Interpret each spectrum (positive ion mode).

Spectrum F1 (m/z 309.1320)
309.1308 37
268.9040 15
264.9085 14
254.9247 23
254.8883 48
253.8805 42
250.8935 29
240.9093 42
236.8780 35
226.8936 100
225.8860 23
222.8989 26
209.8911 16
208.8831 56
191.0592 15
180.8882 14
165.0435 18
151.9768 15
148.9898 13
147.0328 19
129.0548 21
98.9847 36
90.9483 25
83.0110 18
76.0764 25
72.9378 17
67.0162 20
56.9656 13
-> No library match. No formula scored well. Fragments with one fitting formula: 129.0548 C6H9O3+, 76.0764 C3H10NO+. Retention 115 s.

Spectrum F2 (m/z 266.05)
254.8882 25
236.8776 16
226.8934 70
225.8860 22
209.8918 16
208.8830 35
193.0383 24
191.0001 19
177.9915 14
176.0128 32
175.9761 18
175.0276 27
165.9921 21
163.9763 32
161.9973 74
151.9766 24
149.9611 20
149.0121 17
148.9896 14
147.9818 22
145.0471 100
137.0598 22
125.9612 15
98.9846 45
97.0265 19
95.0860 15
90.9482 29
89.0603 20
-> Reads as iron adduct ion (FeC6H18N4O2S+). (p = 0.88). Retention 120 s.

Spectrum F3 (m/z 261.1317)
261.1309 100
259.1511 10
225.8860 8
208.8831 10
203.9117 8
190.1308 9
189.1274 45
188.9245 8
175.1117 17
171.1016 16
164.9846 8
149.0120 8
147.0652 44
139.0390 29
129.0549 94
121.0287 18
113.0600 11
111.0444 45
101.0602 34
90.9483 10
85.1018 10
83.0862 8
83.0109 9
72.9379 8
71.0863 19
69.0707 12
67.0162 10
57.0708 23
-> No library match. No formula scored well. Fragments with one fitting formula: 129.0549 C6H9O3+, 113.0600 C6H9O2+, 111.0444 C6H7O2+, 85.1018 C6H13+, 83.0862 C6H11+, 71.0863 C5H11+, 69.0707 C5H9+. Retention 115 s.

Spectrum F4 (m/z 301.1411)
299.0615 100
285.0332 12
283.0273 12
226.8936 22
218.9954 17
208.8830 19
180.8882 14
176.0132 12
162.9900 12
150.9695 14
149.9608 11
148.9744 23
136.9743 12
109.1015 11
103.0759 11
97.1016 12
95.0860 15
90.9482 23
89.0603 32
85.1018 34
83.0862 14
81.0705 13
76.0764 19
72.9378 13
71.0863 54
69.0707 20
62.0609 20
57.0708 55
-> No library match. No formula scored well. Fragments with one fitting formula: 109.1015 C8H13+, 103.0759 C5H11O2+, 97.1016 C7H13+, 95.0860 C7H11+, 89.0603 C4H9O2+, 85.1018 C6H13+, 83.0862 C6H11+, 81.0705 C6H9+, 76.0764 C3H10NO+, 71.0863 C5H11+, 69.0707 C5H9+, 62.0609 C2H8NO+. Often a marker: 89.0603 (polyethylene glycol unit); isomers are possible. Retention 117 s.

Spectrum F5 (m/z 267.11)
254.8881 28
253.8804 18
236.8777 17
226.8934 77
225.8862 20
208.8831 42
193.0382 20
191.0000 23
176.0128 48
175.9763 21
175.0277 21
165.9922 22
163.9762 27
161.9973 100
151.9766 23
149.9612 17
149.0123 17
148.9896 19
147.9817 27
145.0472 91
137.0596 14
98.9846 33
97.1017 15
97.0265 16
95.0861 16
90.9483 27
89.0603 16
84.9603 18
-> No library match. No formula scored well. Fragments with one fitting formula: 97.1017 C7H13+, 95.0861 C7H11+, 89.0603 C4H9O2+. Often a marker: 89.0603 (polyethylene glycol unit); isomers are possible. Retention 120 s.

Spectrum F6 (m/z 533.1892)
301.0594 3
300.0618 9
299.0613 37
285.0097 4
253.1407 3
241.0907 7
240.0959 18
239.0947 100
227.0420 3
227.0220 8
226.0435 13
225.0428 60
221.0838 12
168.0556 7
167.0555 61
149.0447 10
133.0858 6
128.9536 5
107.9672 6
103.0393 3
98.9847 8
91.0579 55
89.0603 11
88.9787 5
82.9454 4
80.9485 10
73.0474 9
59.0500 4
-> Likely siloxane background ion. (p = 0.95). Retention 122 s.

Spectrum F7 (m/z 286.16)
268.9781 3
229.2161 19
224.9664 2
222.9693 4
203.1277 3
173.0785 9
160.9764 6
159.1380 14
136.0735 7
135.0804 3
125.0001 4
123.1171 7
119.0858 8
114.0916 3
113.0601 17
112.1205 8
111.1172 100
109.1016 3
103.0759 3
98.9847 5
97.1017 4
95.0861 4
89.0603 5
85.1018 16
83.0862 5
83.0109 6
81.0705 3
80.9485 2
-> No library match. No formula scored well. Fragments with one fitting formula: 123.1171 C9H15+, 119.0858 C9H11+, 113.0601 C6H9O2+, 111.1172 C8H15+, 89.0603 C4H9O2+, 85.1018 C6H13+, 83.0862 C6H11+. Retention 123 s.

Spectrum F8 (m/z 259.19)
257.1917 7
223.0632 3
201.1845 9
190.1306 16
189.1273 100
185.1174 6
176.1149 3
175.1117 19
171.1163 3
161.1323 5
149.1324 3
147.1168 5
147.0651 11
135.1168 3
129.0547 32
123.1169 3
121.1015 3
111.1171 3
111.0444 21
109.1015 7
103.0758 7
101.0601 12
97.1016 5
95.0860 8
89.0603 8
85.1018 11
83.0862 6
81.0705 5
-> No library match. No formula scored well. Fragments with one fitting formula: 109.1015 C8H13+, 103.0758 C5H11O2+, 101.0601 C5H9O2+, 95.0860 C7H11+, 89.0603 C4H9O2+, 85.1018 C6H13+, 83.0862 C6H11+. Retention 112 s.

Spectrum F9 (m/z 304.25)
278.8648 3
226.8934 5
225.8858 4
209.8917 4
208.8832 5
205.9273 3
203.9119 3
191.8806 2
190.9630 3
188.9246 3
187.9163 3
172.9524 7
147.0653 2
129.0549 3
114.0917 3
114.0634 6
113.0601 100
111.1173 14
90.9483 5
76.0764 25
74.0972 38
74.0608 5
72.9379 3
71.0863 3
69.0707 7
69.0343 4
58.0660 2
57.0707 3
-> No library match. No formula scored well. Fragments with one fitting formula: 111.1173 C8H15+, 76.0764 C3H10NO+, 74.0972 C4H12N+, 69.0707 C5H9+. Retention 113 s.

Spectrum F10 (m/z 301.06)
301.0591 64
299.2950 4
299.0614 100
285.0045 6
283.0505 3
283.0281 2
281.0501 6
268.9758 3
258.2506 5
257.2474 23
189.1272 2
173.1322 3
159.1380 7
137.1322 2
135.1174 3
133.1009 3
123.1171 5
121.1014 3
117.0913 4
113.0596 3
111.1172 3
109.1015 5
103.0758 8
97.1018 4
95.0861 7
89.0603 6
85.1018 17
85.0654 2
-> Likely siloxane background ion. (p = 0.95). Retention 112 s.

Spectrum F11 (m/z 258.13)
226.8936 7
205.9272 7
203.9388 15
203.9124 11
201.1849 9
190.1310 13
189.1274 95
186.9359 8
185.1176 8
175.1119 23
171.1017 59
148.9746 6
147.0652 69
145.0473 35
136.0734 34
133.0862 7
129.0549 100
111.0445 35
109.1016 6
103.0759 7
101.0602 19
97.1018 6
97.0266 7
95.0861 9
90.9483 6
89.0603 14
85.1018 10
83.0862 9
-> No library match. No formula scored well. Fragments with one fitting formula: 133.0862 C6H13O3+, 103.0759 C5H11O2+, 101.0602 C5H9O2+, 97.1018 C7H13+, 95.0861 C7H11+, 89.0603 C4H9O2+, 85.1018 C6H13+, 83.0862 C6H11+. Retention 116 s.

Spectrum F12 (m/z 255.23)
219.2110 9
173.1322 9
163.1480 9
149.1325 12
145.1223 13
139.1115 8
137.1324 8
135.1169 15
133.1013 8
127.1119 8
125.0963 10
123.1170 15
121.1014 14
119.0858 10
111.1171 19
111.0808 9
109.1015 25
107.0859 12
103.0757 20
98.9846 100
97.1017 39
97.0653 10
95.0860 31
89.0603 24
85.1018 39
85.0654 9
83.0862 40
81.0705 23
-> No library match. No formula scored well. Retention 113 s.

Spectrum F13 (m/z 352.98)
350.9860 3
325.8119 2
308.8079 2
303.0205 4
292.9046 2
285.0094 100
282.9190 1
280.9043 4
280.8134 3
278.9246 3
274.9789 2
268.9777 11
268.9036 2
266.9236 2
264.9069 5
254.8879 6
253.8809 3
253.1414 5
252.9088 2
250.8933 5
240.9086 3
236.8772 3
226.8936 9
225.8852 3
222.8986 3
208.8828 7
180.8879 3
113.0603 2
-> Likely inorganic or metal-containing ion. (p = 0.80). Retention 118 s.

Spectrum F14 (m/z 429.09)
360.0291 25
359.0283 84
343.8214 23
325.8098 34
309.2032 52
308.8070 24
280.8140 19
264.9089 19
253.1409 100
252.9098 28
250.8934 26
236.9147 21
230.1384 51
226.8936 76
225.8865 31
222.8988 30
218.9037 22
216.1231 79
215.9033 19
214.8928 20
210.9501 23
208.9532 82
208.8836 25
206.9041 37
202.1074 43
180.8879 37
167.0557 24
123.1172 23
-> Likely inorganic or metal-containing ion. (p = 0.65). Retention 119 s.

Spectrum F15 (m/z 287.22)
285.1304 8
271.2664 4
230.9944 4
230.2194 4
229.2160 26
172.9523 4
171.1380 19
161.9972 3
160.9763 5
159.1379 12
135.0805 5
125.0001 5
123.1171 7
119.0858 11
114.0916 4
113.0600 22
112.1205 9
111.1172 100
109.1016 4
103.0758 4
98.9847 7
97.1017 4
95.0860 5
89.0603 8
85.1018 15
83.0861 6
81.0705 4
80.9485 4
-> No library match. No formula scored well. Fragments with one fitting formula: 123.1171 C9H15+, 85.1018 C6H13+, 83.0861 C6H11+. Retention 121 s.

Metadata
Organism or sample type: Theonella swinhoei
Instrument: Q Exactive
Preparation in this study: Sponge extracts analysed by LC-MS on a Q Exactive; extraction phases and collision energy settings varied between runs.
Dataset: Theonella swinhoei (white chemotype)
